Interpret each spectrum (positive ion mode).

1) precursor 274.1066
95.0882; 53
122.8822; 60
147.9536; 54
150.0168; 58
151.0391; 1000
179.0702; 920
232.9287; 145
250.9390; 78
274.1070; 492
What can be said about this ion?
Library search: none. Candidate ion formulas, none certain: C15H16NO4+ (55% of fragment height). If right, neutral C15H15NO4, [M+H]+. Elutes at 88 s.

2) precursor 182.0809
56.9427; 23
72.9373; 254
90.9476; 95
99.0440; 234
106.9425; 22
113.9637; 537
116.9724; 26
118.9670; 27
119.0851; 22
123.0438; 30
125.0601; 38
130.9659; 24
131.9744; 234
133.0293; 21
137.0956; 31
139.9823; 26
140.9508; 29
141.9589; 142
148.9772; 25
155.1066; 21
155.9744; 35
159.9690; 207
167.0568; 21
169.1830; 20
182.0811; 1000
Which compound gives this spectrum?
Best ion formula, uncertain: C9H12NO3+. This ion alone may not settle the call. Much of the strong signal is not assigned to this ion. Elutes at 90 s.

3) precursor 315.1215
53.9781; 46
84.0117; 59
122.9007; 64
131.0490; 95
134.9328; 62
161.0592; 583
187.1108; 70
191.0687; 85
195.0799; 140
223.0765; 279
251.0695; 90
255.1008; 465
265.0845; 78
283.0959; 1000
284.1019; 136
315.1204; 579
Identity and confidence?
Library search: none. Candidate ion formulas, none certain: C18H19O5+ (56% of fragment height). If right, neutral C18H18O5, [M+H]+. Losses from the precursor: CH4O to 283.0959, C2H4O2 to 255.1008. Elutes at 106 s.

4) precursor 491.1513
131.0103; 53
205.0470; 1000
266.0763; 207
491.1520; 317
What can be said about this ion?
Best ion formula, uncertain: C22H28NaO11+. Elutes at 156 s.

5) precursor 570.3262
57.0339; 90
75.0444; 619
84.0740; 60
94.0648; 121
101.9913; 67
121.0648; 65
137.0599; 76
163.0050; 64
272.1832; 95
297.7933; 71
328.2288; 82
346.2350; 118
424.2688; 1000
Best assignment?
Best ion formula, uncertain: C29H48NO10+. Elutes at 170 s.

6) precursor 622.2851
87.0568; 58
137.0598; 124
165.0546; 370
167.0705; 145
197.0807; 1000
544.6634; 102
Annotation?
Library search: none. Candidate ion formulas, none certain: C31H44NO12+ (81% of fragment height). By mass alone: 167.0705 C9H11O3+, 137.0598 C8H9O2+. Elutes at 178 s.

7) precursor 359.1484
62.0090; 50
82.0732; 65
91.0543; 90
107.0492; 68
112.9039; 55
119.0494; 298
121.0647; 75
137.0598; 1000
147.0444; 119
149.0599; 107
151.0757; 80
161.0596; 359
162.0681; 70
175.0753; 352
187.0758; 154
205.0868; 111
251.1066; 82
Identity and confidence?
[M+H-H2O]+ of C20H24O7; best candidate, uncertain: COc1cc(C(O)C(CO)Oc2ccc(C=CCO)cc2OC)ccc1O. Elutes at 183 s.
Chance of each structure for C20H24O7 [M+H-H2O]+: COc1cc(C(O)C(CO)Oc2ccc(C=CCO)cc2OC)ccc1O 57%; something else 43%

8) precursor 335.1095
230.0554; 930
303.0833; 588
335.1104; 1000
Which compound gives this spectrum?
Best ion formula, uncertain: C15H20NaO7+. Elutes at 188 s.

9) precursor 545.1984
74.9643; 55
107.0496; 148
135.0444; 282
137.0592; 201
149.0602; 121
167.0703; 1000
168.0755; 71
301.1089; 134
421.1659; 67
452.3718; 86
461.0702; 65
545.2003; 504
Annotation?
Ion C28H33O11+, likely [M+H]+ of C28H32O11; structure open. Elutes at 191 s.

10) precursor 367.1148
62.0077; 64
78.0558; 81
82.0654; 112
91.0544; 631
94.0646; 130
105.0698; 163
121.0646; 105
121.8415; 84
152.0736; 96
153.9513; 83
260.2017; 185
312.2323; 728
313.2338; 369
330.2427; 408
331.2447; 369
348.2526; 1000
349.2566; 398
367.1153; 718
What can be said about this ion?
Best ion formula, uncertain: C19H20NaO6+. This ion alone may not settle the call. Elutes at 195 s.

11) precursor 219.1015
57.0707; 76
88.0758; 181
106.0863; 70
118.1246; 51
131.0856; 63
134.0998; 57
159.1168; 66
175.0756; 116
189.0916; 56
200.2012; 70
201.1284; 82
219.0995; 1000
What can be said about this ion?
The ion is C13H15O3+. A better scan would help confirm this. Elutes at 199 s.

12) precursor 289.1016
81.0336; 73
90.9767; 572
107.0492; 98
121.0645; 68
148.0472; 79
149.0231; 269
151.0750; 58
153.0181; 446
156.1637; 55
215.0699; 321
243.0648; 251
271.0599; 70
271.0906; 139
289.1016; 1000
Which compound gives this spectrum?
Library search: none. No confident formula. Losses from the precursor: H2O to 271.0906. By mass alone: 121.0645 C8H9O+, 107.0492 C7H7O+, 81.0336 C5H5O+. Elutes at 202 s.

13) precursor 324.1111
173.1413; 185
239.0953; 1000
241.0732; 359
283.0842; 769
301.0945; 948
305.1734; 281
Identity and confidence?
Likely metal adduct ion. Elutes at 202 s.

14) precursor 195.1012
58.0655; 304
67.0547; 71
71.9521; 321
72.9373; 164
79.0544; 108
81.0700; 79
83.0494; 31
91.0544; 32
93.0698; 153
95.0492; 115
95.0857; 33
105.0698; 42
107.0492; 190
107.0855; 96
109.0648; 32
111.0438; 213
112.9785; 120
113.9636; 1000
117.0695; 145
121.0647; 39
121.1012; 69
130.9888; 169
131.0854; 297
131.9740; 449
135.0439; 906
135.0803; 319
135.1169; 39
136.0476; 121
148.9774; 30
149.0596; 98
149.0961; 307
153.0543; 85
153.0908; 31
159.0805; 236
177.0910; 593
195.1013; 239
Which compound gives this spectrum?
The ion is C11H15O3+. Elutes at 203 s.

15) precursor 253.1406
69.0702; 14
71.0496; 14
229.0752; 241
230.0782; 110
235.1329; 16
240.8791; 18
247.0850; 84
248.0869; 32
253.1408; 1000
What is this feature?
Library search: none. No confident formula. By mass alone: 71.0496 C4H7O+, 69.0702 C5H9+. Elutes at 206 s.

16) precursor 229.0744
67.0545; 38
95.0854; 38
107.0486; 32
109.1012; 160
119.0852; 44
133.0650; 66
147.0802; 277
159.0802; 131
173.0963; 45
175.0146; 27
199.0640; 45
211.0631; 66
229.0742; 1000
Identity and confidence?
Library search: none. No confident formula. Losses from the precursor: H2O to 211.0631, CH2O to 199.0640. By mass alone: 119.0852 C9H11+, 109.1012 C8H13+, 67.0545 C5H7+. Elutes at 209 s.

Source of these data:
Acquired on: Q Exactive
Preparation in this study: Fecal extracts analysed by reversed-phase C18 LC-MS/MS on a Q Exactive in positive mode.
Sample: run type: medium control
Dataset: ONR Primary - Rat - fecal
